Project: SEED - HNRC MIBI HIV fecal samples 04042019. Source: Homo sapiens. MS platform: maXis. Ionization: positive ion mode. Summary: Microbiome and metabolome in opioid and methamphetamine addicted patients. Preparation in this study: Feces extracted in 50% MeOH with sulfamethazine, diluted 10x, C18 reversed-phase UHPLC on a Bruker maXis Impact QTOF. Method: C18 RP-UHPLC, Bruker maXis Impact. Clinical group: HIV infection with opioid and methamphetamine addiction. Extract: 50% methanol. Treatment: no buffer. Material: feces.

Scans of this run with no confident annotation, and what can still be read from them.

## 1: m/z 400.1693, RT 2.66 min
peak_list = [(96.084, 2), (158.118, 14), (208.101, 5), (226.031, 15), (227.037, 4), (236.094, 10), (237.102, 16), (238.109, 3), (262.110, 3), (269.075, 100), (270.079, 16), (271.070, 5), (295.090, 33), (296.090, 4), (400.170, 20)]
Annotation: Tentatively 7-Hydroxy Quetiapine, OCCOCCN1CCN(C2=Nc3ccc(O)cc3Sc3ccccc32)CC1 (C21H25N3O3S, [M+H]+). Estimated probability 0.67.
Structure candidates for C21H25N3O3S [M+H]+, most likely first: 7-Hydroxy Quetiapine, OCCOCCN1CCN(C2=Nc3ccc(O)cc3Sc3ccccc32)CC1 (0.67); Quetiapine Sulfoxide, [O-][S+]1c2ccccc2N=C(N2CCN(CCOCCO)CC2)c2ccccc21 (0.06); OCCOCCN1CCN(C2=Nc3cc(O)ccc3Sc3ccccc32)CC1 (0.04); other (0.23)
Fragment ions: 158.118 C8H16NO2+; 208.101 C8H18NO3S+; 236.094 C15H12N2O+•; 237.102 C15H13N2O+; 269.075 C15H13N2OS+; 295.090 C17H15N2OS+; 400.170 C21H26N3O3S+ precursor

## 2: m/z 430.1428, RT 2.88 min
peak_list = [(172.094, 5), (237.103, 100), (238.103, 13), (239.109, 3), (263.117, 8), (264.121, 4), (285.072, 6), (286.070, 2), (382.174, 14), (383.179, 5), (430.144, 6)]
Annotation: Likely formula C21H23N3O5S ([M+H]+, ion C21H24N3O5S+).

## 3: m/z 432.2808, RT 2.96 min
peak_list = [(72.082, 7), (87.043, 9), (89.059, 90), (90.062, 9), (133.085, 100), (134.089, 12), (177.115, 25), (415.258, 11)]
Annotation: Tentative composition C18H42NO10+. A better scan would help confirm this.

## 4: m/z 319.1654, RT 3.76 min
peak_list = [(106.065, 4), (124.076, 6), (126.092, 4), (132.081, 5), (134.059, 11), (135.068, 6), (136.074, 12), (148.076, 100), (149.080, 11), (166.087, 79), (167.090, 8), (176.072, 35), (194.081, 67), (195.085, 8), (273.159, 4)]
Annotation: Likely formula C17H22N2O4 ([M+H]+, ion C17H23N2O4+). Estimated probability 0.88.
Fragment ions: 106.065 C7H8N+; 124.076 C7H10NO+; 126.092 C7H12NO+; 132.081 C9H10N+; 134.059 C8H8NO+; 148.076 C9H10NO+; 166.087 C9H12NO2+; 194.081 C10H12NO3+; 273.159 C16H21N2O2+

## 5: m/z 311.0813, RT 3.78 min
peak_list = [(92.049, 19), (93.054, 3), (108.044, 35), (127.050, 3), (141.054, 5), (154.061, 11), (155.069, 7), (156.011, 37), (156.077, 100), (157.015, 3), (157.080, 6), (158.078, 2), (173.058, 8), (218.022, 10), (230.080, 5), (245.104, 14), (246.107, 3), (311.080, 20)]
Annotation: Likely Sulfadimethoxine, COc1cc(NS(=O)(=O)c2ccc(N)cc2)nc(OC)n1 (C12H14N4O4S, [M+H]+). Estimated probability 0.79.
Structure candidates for C12H14N4O4S [M+H]+, most likely first: Sulfadimethoxine, COc1cc(NS(=O)(=O)c2ccc(N)cc2)nc(OC)n1 (0.79); sulphamoprine, COc1cc(OC)nc(NS(=O)(=O)c2ccc(N)cc2)n1 (0.09); Sulfadoxine, COc1ncnc(NS(=O)(=O)c2ccc(N)cc2)c1OC (0.05); other (0.07)
Fragment ions: 92.049 C6H6N+ (piece *c1ccc(N)cc1); 108.044 C6H6NO+; 141.054 C7H9O3+; 154.061 C6H8N3O2+ (piece *Nc1cc(OC)nc(OC)n1); 156.011 C6H6NO2S+ (piece *S(=O)(=O)c1ccc(N)cc1); 156.077 C6H10N3O2+ (piece *Nc1cc(OC)nc(OC)n1); 218.022 C6H8N3O4S+ (piece *S(=O)(=O)Nc1cc(OC)nc(OC)n1); 311.080 C12H15N4O4S+ precursor

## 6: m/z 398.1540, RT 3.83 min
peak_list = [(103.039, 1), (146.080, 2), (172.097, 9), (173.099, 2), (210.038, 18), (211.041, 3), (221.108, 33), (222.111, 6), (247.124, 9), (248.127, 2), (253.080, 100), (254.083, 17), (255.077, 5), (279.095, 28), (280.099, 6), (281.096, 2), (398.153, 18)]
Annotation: Likely O=C(O)COCCN1CCN(C2=Nc3ccccc3Sc3ccccc32)CC1 (C21H23N3O3S, [M+H]+). Estimated probability 0.73.
Structure candidates for C21H23N3O3S [M+H]+, most likely first: O=C(O)COCCN1CCN(C2=Nc3ccccc3Sc3ccccc32)CC1 (0.73); other (0.27)
Fragment ions: 172.097 C8H14NO3+; 210.038 C13H8NS+ (piece *C1=Nc2ccccc2Sc2ccccc21); 221.108 C15H13N2+; 253.080 C15H13N2S+; 255.077 C14H11N2O3+; 279.095 C17H15N2S+; 398.153 C21H24N3O3S+ precursor

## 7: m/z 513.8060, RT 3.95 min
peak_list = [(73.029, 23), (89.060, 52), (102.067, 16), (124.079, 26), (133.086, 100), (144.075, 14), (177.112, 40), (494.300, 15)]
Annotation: Low-mass fragments fit 133.086 C6H13O3+, 89.060 C4H9O2+. Commonly read as 133.086 (polyethylene glycol unit), 89.060 (polyethylene glycol unit), though other structures fit.

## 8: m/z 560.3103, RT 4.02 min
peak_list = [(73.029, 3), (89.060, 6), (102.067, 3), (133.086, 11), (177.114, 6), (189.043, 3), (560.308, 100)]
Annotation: Low-mass fragments fit 133.086 C6H13O3+, 89.060 C4H9O2+, 73.029 C3H5O2+. Commonly read as 133.086 (polyethylene glycol unit), 89.060 (polyethylene glycol unit), though other structures fit.

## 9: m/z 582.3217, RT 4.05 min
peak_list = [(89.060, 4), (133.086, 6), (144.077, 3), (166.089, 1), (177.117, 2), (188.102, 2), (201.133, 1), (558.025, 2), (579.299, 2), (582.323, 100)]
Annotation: Low-mass fragments fit 133.086 C6H13O3+, 89.060 C4H9O2+. Commonly read as 133.086 (polyethylene glycol unit), 89.060 (polyethylene glycol unit), though other structures fit.

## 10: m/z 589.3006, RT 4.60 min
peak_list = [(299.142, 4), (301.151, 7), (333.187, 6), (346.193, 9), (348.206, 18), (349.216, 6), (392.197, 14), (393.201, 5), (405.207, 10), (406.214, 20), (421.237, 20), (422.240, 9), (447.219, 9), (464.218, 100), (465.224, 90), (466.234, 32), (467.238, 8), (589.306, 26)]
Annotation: Likely formula C33H40N4O6 ([M+H]+, ion C33H41N4O6+). Estimated probability 0.87.
Structure candidates for C33H40N4O6 [M+H]+, most likely first: CC=C1C(=CC2=NC(=Cc3[nH]c(CC4NC(=O)C(CC)=C4C)c(C)c3CCC(=O)O)C(CCC(=O)O)=C2C)NC(=O)C1C (in silico) (0.13); other (0.87)
Fragment ions: 299.142 C22H19O+; 301.151 C12H21N4O5+; 348.206 C22H26N3O+; 349.216 C24H29O2+; 392.197 C23H26N3O3+; 405.207 C26H29O4+; 464.218 C26H30N3O5+; 465.224 C26H31N3O5+•; 466.234 C26H32N3O5+; 589.306 C33H41N4O6+ precursor

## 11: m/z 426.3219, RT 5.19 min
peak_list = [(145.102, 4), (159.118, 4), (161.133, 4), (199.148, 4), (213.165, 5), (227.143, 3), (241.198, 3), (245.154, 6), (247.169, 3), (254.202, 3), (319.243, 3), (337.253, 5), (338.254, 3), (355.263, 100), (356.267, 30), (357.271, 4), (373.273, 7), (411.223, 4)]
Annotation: cholic acid, CC(CCC(=O)O)C1CCC2C3C(O)CC4CC(O)CCC4(C)C3CC(O)C12C or a close isomer (C24H40O5, [M+NH4]+). A better scan would help confirm this. Estimated probability 0.93.
Structure candidates for C24H40O5 [M+NH4]+, most likely first: cholic acid, CC(CCC(=O)O)C1CCC2C3C(O)CC4CC(O)CCC4(C)C3CC(O)C12C (0.38); CC(CCC(=O)O)C1C(O)CC2C3C(O)CC4CCCCC4(C)C3CC(O)C21C (0.05); CC(CCC(=O)O)C1CC(O)C2C3CCC4CC(O)CCC4(C)C3C(O)CC12C (0.05); avicholic acid, CC(CCC(=O)O)C1C(O)CC2C3C(O)CC4CC(O)CCC4(C)C3CCC21C (0.04); CC(CCC(=O)O)C1CCC2C3C(O)CC4CC(O)CCC4(C)C3C(O)CC12C (0.03); other (0.45)
Fragment ions: 199.148 C15H19+; 213.165 C16H21+; 337.253 C24H33O+; 355.263 C24H35O2+; 373.273 C24H37O3+

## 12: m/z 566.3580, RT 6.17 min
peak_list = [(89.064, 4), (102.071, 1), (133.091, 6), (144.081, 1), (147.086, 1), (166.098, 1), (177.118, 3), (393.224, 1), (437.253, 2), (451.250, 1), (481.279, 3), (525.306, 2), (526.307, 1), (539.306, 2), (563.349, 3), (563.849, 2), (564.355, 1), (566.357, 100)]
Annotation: Low-mass fragments fit 166.098 C8H12N3O+, 144.081 C10H10N+.

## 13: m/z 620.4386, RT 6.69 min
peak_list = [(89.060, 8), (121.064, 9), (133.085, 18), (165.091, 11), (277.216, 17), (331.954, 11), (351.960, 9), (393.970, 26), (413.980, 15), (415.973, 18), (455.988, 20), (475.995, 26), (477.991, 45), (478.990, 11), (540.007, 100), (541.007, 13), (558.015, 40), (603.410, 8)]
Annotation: The ion is C32H62NO10+. A better scan would help confirm this. Some main peaks are unassigned, so the spectrum may be mixed.

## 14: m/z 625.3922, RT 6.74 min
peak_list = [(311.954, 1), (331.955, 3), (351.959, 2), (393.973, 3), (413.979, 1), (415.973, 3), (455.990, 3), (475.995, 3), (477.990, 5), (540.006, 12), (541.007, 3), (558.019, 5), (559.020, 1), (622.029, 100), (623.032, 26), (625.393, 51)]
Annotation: The ion is C32H58NaO10+. Another ion of the same compound would help confirm this. Some main peaks are unassigned, so the spectrum may be mixed.

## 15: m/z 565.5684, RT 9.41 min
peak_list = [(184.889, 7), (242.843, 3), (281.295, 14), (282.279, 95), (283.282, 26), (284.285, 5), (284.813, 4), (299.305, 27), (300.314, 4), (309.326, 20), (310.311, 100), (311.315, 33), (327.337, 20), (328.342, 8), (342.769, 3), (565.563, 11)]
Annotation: [M+H]+ of C36H72N2O2; probably N-[2-(hexadecanoylamino)ethyl]octadecanamide, CCCCCCCCCCCCCCCCCC(=O)NCCNC(=O)CCCCCCCCCCCCCCC or a near isomer. Estimated probability 0.73.
Structure candidates for C36H72N2O2 [M+H]+, most likely first: N-[2-(hexadecanoylamino)ethyl]octadecanamide, CCCCCCCCCCCCCCCCCC(=O)NCCNC(=O)CCCCCCCCCCCCCCC (0.73); other (0.27)
Fragment ions: 281.295 C18H37N2+; 282.279 C18H36NO+; 299.305 C18H39N2O+; 309.326 C20H41N2+; 310.311 C20H40NO+; 327.337 C20H43N2O+; 565.563 C36H73N2O2+ precursor

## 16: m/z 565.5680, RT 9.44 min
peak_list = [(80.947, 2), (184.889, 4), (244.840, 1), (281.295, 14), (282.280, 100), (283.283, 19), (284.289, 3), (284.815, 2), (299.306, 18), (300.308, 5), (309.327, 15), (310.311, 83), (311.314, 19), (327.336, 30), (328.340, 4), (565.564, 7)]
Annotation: [M+H]+ of C36H72N2O2; probably N-[2-(hexadecanoylamino)ethyl]octadecanamide, CCCCCCCCCCCCCCCCCC(=O)NCCNC(=O)CCCCCCCCCCCCCCC or a near isomer. Class: Fatty Acyls. Estimated probability 0.73.
Structure candidates for C36H72N2O2 [M+H]+, most likely first: N-[2-(hexadecanoylamino)ethyl]octadecanamide, CCCCCCCCCCCCCCCCCC(=O)NCCNC(=O)CCCCCCCCCCCCCCC (0.73); other (0.27)
Fragment ions: 281.295 C18H37N2+; 282.280 C18H36NO+; 299.306 C18H39N2O+; 309.327 C20H41N2+; 310.311 C20H40NO+; 327.336 C20H43N2O+; 565.564 C36H73N2O2+ precursor

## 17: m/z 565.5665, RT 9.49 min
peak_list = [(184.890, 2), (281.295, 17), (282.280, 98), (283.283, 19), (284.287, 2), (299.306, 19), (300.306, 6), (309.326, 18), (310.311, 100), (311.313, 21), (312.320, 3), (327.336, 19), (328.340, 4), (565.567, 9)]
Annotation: [M+H]+ of C36H72N2O2; probably N-[2-(hexadecanoylamino)ethyl]octadecanamide, CCCCCCCCCCCCCCCCCC(=O)NCCNC(=O)CCCCCCCCCCCCCCC or a near isomer. Estimated probability 0.73.
Structure candidates for C36H72N2O2 [M+H]+, most likely first: N-[2-(hexadecanoylamino)ethyl]octadecanamide, CCCCCCCCCCCCCCCCCC(=O)NCCNC(=O)CCCCCCCCCCCCCCC (0.73); other (0.27)
Fragment ions: 281.295 C18H37N2+; 282.280 C18H36NO+; 299.306 C18H39N2O+; 309.326 C20H41N2+; 310.311 C20H40NO+; 327.336 C20H43N2O+; 565.567 C36H73N2O2+ precursor

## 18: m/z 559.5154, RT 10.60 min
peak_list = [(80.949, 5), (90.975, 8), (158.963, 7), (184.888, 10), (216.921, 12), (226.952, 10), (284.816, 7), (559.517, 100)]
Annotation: Reads as inorganic or metal-containing ion. Estimated probability 0.80.

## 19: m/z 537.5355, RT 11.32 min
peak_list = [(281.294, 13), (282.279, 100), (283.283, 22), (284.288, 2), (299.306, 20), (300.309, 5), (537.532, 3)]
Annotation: Tentatively N-[2-(hexadecanoylamino)ethyl]hexadecanamide, CCCCCCCCCCCCCCCC(=O)NCCNC(=O)CCCCCCCCCCCCCCC or a related isomer (C34H68N2O2, [M+H]+). Class: Fatty Acyls. Estimated probability 0.68.
Structure candidates for C34H68N2O2 [M+H]+, most likely first: N-[2-(hexadecanoylamino)ethyl]hexadecanamide, CCCCCCCCCCCCCCCC(=O)NCCNC(=O)CCCCCCCCCCCCCCC (0.68); other (0.32)
Fragment ions: 281.294 C18H37N2+; 282.279 C18H36NO+; 299.306 C18H39N2O+; 537.532 C34H69N2O2+ precursor

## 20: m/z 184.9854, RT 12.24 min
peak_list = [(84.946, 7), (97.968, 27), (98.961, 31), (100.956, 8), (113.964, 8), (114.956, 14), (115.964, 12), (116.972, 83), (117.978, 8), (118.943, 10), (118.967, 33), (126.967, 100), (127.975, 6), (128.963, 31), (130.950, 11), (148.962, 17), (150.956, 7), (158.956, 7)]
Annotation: Reads as inorganic or metal-containing ion. Estimated probability 0.80.

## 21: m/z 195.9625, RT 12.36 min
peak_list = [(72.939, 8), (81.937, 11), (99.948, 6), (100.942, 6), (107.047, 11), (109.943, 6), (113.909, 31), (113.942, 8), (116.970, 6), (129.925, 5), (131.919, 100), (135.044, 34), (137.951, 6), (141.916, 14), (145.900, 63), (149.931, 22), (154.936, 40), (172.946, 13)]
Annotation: Reads as inorganic or metal-containing ion. Estimated probability 0.80.

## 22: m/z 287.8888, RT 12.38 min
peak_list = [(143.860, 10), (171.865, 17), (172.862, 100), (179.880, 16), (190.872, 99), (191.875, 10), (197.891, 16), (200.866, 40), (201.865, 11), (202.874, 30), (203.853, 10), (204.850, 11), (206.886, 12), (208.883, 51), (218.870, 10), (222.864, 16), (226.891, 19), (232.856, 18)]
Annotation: Reads as inorganic or metal-containing ion. Estimated probability 0.80.

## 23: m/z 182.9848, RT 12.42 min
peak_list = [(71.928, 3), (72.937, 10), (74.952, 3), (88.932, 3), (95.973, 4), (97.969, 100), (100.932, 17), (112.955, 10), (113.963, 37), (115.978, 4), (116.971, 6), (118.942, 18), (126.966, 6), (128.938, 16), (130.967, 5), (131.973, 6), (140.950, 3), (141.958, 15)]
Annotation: Reads as inorganic or metal-containing ion. Estimated probability 0.80.
